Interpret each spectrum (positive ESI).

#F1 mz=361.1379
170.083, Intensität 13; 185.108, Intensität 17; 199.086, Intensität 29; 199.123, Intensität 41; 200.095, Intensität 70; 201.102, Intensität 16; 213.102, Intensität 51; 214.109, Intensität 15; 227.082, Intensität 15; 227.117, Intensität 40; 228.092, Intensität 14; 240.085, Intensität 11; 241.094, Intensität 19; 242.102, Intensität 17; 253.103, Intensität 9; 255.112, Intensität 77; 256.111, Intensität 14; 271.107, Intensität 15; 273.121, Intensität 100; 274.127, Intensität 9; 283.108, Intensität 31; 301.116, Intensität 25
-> Tentative composition C18H21N2O6+. Estimated probability 0.69. RT 4.0 min.
Peak assignments: m/z 170.083 C11H10N2+• | m/z 185.108 C12H13N2+ | m/z 199.086 C12H11N2O+ | m/z 199.123 C13H15N2+ | m/z 200.095 C12H12N2O+• | m/z 201.102 C12H13N2O+ | m/z 213.102 C13H13N2O+ | m/z 214.109 C10H16NO4+ | m/z 227.082 C13H11N2O2+ | m/z 227.117 C14H15N2O+ | m/z 241.094 C11H15NO5+• | m/z 242.102 C11H16NO5+ | m/z 255.112 C15H15N2O2+ | m/z 256.111 C16H16O3+• | m/z 271.107 C15H15N2O3+ (loss of C3H6O3) | m/z 283.108 C16H15N2O3+ (loss of C2H6O3) | m/z 301.116 C16H17N2O4+ (loss of C2H4O2)

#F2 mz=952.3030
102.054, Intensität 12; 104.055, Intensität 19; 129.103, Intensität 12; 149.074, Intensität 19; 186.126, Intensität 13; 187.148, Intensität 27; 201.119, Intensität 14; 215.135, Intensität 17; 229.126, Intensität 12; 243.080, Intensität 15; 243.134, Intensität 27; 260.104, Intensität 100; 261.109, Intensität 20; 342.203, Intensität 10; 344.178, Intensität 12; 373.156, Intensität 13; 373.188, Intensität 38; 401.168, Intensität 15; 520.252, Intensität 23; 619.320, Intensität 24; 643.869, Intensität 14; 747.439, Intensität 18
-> By mass alone: 129.103 C6H13N2O+, 102.054 C4H8NO2+. RT 4.3 min.

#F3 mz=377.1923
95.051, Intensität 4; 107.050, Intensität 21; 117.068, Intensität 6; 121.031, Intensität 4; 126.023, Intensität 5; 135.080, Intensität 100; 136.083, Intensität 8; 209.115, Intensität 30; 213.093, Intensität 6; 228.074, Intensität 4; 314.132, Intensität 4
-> Tentative composition C21H29O6+. This ion alone may not settle the call. Estimated probability 0.83. RT 4.5 min.
Peak assignments: m/z 107.050 C7H7O+ | m/z 135.080 C9H11O+ | m/z 213.093 C14H13O2+

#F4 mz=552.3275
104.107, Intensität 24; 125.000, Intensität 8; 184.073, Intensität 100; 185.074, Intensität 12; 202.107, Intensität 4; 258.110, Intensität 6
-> A weak lead: LPC 18:2;O2, C26H50NO9P, [M+H]+. Estimated probability 0.72. RT 5.1 min.
Peak assignments: m/z 104.107 C5H14NO+ | m/z 125.000 C2H6O4P+ | m/z 202.107 C9H16NO4+ | m/z 258.110 C8H21NO6P+

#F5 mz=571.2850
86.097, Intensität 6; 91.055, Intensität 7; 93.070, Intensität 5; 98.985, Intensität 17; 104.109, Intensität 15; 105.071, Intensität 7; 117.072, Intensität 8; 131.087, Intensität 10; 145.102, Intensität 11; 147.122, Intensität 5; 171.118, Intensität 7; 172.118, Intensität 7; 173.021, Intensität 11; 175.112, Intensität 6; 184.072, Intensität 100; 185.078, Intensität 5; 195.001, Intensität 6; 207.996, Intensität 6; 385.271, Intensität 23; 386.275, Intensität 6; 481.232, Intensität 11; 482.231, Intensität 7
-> Tentative composition C28H45NO9P+. What was isolated is the M+1 isotope of that ion. Estimated probability 0.50. RT 6.5 min.

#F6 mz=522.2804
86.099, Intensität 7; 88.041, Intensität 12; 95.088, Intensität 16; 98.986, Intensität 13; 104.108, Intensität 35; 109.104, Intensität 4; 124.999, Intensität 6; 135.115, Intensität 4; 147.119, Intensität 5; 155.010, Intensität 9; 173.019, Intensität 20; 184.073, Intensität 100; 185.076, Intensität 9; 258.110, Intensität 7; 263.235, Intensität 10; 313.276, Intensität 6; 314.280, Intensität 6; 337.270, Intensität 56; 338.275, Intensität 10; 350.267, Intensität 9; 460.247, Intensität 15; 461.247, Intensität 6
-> A weak lead: LPS 18:2, C24H44NO9P, [M+H]+. Estimated probability 0.62. RT 6.6 min.
Peak assignments: m/z 104.108 C5H14NO+ | m/z 124.999 C2H6O4P+ | m/z 155.010 C3H8O5P+ | m/z 258.110 C8H21NO6P+ | m/z 313.276 C19H37O3+ | m/z 460.247 C22H39NO7P+ (loss of C2H6O2)

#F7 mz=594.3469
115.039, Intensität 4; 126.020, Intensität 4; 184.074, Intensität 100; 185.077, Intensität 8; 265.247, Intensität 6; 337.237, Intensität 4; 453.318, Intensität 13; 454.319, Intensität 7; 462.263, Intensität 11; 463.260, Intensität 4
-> Tentative composition C30H54NNaO7P+. A better scan would help confirm this. Estimated probability 0.71. RT 6.9 min.
Peak assignments: m/z 115.039 C5H7O3+ | m/z 126.020 C5H4NO3+ | m/z 463.260 C24H41NaO5P+

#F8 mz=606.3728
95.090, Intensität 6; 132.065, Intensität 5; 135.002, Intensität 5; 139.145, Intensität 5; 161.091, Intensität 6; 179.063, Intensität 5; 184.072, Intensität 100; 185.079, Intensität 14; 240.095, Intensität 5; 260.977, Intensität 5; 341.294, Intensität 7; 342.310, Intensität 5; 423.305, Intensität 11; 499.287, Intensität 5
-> Tentative composition C30H57NO9P+. Class: Glycerophospholipids. Estimated probability 0.72. RT 7.1 min.
Peak assignments: m/z 132.065 C5H10NO3+ | m/z 423.305 C25H44O3P+

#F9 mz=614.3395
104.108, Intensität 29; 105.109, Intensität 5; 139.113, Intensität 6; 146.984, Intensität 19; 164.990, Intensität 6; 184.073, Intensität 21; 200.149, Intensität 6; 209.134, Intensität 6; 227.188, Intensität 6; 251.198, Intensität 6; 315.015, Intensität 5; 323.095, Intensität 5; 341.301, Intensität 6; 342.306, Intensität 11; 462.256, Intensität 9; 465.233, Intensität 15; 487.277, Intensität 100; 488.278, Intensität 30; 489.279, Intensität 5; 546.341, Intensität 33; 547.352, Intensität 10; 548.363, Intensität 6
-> Tentative composition C29H54NNaO9P+. This ion alone may not settle the call. Estimated probability 0.62. RT 7.2 min.
Peak assignments: m/z 104.108 C5H14NO+ | m/z 139.113 C9H15O+ | m/z 146.984 C4H4O4P+ | m/z 209.134 C16H17+ | m/z 251.198 C14H28NaO2+ | m/z 487.277 C23H45NaO7P+

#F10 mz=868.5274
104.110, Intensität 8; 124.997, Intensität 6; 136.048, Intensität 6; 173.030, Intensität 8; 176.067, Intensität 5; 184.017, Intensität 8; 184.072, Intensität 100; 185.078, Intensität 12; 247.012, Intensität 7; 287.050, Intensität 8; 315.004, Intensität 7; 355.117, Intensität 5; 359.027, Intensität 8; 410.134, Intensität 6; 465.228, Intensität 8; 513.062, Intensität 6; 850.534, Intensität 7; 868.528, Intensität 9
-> Tentative composition C46H79NO12P+. Estimated probability 0.69. RT 7.5 min.
Peak assignments: m/z 173.030 C3H9O8+ | m/z 184.017 C7H7NO3P+ | m/z 315.004 C15H8O6P+ | m/z 868.528 precursor

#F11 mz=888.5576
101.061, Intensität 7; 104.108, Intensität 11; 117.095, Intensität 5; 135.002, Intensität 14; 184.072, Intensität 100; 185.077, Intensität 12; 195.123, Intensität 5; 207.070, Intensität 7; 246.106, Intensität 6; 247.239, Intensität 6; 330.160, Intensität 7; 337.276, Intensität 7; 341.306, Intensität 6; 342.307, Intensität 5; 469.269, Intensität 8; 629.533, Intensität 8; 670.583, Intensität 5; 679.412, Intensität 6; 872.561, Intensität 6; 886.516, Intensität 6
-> By mass alone: 104.108 C5H14NO+, 101.061 C5H9O2+. RT 8.1 min.

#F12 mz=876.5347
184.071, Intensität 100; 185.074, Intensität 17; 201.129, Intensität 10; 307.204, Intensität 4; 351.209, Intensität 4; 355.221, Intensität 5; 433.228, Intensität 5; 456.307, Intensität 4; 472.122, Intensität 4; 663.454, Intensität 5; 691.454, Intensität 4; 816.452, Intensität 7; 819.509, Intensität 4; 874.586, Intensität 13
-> Tentative composition C48H79NO11P+. RT 8.3 min.

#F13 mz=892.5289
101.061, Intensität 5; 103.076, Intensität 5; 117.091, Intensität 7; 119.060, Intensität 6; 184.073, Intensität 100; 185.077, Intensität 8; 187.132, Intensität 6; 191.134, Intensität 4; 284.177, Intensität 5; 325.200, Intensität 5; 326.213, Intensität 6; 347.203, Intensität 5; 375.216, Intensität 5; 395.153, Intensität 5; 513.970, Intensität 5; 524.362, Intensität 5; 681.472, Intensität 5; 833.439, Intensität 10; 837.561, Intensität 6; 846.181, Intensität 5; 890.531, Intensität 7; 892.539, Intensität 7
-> Tentative composition C48H79NO12P+. Estimated probability 0.64. RT 8.4 min.
Peak assignments: m/z 101.061 C5H9O2+ | m/z 103.076 C5H11O2+ | m/z 117.091 C6H13O2+ | m/z 187.132 C10H19O3+ | m/z 325.200 C18H29O5+ | m/z 326.213 C21H28NO2+ | m/z 347.203 C24H27O2+ | m/z 892.539 precursor

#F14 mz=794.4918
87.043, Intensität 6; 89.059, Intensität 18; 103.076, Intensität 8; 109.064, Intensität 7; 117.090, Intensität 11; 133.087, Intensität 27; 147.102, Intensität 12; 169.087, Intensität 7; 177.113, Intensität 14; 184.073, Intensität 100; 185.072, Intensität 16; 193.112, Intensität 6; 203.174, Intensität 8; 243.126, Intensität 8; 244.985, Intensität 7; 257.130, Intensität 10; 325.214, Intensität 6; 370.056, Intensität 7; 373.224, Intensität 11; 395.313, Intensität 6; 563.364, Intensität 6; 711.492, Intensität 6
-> A weak lead: PS 37:6, C43H72NO10P, [M+H]+. Estimated probability 0.58. RT 8.5 min.
Peak assignments: m/z 87.043 C4H7O2+ | m/z 103.076 C5H11O2+ | m/z 109.064 C7H9O+ | m/z 117.090 C6H13O2+ | m/z 147.102 C7H15O3+ | m/z 169.087 C9H13O3+ | m/z 244.985 C8H6O7P+ | m/z 257.130 C13H22O3P+ | m/z 373.224 C19H33O7+

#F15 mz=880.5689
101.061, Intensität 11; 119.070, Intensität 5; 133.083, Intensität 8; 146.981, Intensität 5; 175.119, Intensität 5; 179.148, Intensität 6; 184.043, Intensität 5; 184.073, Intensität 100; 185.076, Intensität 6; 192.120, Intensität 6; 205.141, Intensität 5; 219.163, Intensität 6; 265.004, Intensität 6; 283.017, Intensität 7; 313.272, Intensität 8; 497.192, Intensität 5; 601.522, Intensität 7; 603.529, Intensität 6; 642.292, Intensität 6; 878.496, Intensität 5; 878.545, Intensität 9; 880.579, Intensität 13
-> By mass alone: 119.070 C5H11O3+, 101.061 C5H9O2+. RT 8.6 min.

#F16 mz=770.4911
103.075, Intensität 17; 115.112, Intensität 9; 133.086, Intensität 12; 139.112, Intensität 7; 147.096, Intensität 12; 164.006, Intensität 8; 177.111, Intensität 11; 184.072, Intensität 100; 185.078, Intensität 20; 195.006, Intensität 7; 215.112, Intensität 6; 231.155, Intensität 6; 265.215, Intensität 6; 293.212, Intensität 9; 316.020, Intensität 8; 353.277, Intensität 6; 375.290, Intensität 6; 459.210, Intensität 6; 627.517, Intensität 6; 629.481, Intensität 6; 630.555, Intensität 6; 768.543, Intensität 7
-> Probably PS 35:4, C41H72NO10P, as [M+H]+. Estimated probability 0.74. RT 8.6 min.
Peak assignments: m/z 103.075 C5H11O2+ | m/z 115.112 C7H15O+ | m/z 139.112 C9H15O+ | m/z 195.006 C5H8O6P+ | m/z 265.215 C17H29O2+ | m/z 293.212 C18H29O3+ | m/z 375.290 C24H39O3+ | m/z 629.481 C39H65O6+

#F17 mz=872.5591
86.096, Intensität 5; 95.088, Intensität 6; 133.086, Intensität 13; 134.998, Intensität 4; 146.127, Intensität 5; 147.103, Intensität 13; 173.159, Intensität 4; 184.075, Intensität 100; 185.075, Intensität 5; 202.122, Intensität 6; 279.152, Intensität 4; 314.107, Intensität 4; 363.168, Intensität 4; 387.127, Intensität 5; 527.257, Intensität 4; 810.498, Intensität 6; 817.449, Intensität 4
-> Tentative composition C46H83NO12P+. Class: Glycerophospholipids. Estimated probability 0.78. RT 8.9 min.
Peak assignments: m/z 86.096 C5H12N+ | m/z 147.103 C7H15O3+ | m/z 202.122 C13H16NO+ | m/z 810.498 C43H73NO11P+ (loss of C3H10O)

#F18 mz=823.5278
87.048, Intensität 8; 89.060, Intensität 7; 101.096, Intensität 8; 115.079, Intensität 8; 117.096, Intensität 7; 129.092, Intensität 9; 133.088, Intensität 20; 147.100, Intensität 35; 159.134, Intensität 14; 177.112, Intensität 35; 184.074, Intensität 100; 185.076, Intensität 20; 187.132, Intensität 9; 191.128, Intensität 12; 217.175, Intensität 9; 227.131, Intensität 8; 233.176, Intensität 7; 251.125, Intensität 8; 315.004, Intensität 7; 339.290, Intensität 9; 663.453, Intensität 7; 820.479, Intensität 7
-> By mass alone: 129.092 C7H13O2+, 89.060 C4H9O2+. RT 9.0 min.

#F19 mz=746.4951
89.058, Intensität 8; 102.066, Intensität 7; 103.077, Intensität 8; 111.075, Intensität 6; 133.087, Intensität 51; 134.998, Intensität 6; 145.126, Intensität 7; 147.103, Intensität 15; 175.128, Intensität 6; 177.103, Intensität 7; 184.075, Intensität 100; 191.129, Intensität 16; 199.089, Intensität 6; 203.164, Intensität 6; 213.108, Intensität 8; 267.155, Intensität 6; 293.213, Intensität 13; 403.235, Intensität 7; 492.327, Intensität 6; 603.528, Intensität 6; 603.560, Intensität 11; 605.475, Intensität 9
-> Tentative composition C39H73NO10P+. Class: Glycerophospholipids. Estimated probability 0.58. RT 9.0 min.
Peak assignments: m/z 191.129 C9H19O4+ | m/z 203.164 C11H23O3+ | m/z 293.213 C18H29O3+ | m/z 605.475 C37H65O6+

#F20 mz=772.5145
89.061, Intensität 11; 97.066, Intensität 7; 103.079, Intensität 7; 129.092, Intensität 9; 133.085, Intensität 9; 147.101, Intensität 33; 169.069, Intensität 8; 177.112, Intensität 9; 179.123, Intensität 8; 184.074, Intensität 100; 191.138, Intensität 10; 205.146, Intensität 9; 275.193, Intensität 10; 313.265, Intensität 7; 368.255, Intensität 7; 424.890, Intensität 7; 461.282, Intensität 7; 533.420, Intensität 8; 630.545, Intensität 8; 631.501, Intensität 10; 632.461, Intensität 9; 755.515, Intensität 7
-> Tentative composition C41H75NO10P+. A better scan would help confirm this. Estimated probability 0.57. RT 9.0 min.
Peak assignments: m/z 97.066 C6H9O+ | m/z 129.092 C7H13O2+ | m/z 147.101 C7H15O3+ | m/z 368.255 C17H39NO5P+ | m/z 533.420 C33H57O5+ | m/z 630.545 C40H72NO4+ | m/z 632.461 C34H67NO7P+

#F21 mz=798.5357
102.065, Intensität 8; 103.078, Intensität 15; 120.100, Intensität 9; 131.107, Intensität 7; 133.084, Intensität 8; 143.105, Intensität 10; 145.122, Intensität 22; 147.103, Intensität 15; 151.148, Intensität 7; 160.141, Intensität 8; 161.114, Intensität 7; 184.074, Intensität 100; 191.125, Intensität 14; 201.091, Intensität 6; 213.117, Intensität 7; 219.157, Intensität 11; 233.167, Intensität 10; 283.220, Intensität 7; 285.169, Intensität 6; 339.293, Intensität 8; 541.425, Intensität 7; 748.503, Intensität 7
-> By mass alone: 151.148 C11H19+. RT 9.0 min.

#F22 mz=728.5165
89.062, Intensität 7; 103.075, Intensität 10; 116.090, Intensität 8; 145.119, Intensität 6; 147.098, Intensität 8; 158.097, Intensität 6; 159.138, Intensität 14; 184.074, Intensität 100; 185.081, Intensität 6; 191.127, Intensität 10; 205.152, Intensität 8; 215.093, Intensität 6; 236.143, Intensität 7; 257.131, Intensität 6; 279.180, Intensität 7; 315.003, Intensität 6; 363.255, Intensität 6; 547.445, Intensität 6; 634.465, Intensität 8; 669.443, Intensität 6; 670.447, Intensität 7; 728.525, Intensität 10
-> Probably PC 32:3, C40H74NO8P, as [M+H]+. Estimated probability 0.74. RT 9.0 min.
Peak assignments: m/z 103.075 C5H11O2+ | m/z 158.097 C11H12N+ | m/z 159.138 C9H19O2+ | m/z 185.081 C9H13O4+ | m/z 191.127 C9H19O4+ | m/z 215.093 C10H15O5+ | m/z 236.143 C17H18N+ | m/z 363.255 C22H35O4+ | m/z 670.447 C36H65NO8P+ (loss of C4H10) | m/z 728.525 precursor

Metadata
Organism or sample type: Mus musculus
Mass spectrometer: maXis 4G
Material: blood
Extract: methanol-water (7:3)
Treatment: glycocholic acid gavage
Title: Bile acids gavage experiment
